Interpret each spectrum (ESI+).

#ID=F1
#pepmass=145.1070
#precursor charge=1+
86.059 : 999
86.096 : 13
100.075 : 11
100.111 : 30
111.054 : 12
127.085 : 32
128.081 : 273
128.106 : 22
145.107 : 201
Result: Likely 4-guanidinobutanamide, NC(=O)CCCN=C(N)N (C5H12N4O, [M+H]+). Confidence 0.86. Eluted at 19 s.
Structure candidates for C5H12N4O [M+H]+, most likely first: 4-guanidinobutanamide, NC(=O)CCCN=C(N)N: 0.86 | 4-(hydrazinylmethylideneamino)butanamide, NN=CNCCCC(N)=O: 0.04 | other: 0.10
Peak assignments: 86.059: C4H8NO+ (CH5N3 lost) | 128.081: C5H10N3O+ (NH3 lost) | 145.107: C5H13N4O+ precursor

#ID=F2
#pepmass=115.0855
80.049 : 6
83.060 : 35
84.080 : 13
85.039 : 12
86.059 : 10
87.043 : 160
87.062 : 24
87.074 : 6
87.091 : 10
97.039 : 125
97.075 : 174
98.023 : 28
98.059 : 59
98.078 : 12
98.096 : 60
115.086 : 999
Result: Ion C5H11N2O+, likely [M+H]+ of C5H10N2O; structure open. Eluted at 21 s.

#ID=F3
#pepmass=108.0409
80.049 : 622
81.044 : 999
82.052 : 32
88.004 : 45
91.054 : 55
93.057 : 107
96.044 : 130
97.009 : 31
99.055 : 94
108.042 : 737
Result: No confident formula. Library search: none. Eluted at 22 s.

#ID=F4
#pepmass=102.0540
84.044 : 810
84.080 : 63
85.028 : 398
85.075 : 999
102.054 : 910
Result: Ion C4H8NO2+, likely [M+H]+ of C4H7NO2; structure open. Confidence 0.92. Eluted at 22 s.
Structure candidates, most likely first: 4-aminobut-2-enoic acid, NCC=CC(=O)O as [M+H]+: 0.08 | .gamma.-Amino-.beta.-hydroxybutyric acid, NCC(O)CC(=O)O as [M+H-H2O]+: 0.06 | 2-aminocyclopropane-1-carboxylic acid, NC1CC1C(=O)O as [M+H]+: 0.04 | other: 0.82
Peak assignments: 84.044: C4H6NO+ (H2O lost) | 85.028: C4H5O2+ (NH3 lost) | 102.054: C4H8NO2+ precursor

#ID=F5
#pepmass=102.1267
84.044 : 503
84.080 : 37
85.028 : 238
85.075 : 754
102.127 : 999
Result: Tentative composition C6H16N+. Eluted at 22 s.

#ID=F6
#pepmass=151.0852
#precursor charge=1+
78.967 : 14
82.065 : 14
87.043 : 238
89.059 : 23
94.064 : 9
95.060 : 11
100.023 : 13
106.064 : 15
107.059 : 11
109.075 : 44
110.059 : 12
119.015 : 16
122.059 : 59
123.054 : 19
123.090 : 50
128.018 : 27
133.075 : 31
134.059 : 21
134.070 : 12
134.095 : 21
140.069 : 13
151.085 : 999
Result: Tentative composition C8H11N2O+. Eluted at 23 s.

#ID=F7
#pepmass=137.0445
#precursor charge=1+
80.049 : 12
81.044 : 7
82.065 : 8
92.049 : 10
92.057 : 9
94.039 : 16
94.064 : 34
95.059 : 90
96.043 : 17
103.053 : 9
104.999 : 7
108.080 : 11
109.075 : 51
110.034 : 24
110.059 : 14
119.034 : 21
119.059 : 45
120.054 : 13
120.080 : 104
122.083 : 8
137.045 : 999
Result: The ion is C5H5N4O+. Eluted at 24 s.

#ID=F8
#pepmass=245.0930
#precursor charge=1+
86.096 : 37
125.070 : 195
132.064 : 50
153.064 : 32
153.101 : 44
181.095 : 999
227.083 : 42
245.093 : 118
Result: Tentatively Cyclo(L-Pro-OMet), C[S+]([O-])CCC1NC(=O)C2CCCN2C1=O or a related isomer (C10H16N2O3S, [M+H]+). Confidence 0.61. Eluted at 25 s.
Structure candidates for C10H16N2O3S [M+H]+, most likely first: Cyclo(L-Pro-OMet), C[S+]([O-])CCC1NC(=O)C2CCCN2C1=O: 0.61 | other: 0.39
Peak assignments: 125.070: C6H9N2O+ | 132.064: C5H10NO3+ | 153.101: C8H13N2O+ (C2H4O2S lost) | 181.095: C9H13N2O2+ (CH4OS lost) | 227.083: C10H15N2O2S+ (H2O lost) | 245.093: C10H17N2O3S+ precursor

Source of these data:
Source: Homo sapiens
MS platform: Q Exactive
Extract: methanol-water (1:1)
Method: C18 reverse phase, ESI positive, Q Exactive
Material: tooth powder
Clinical group: no disease reported
Title: phase2 1000 teeth
Accession: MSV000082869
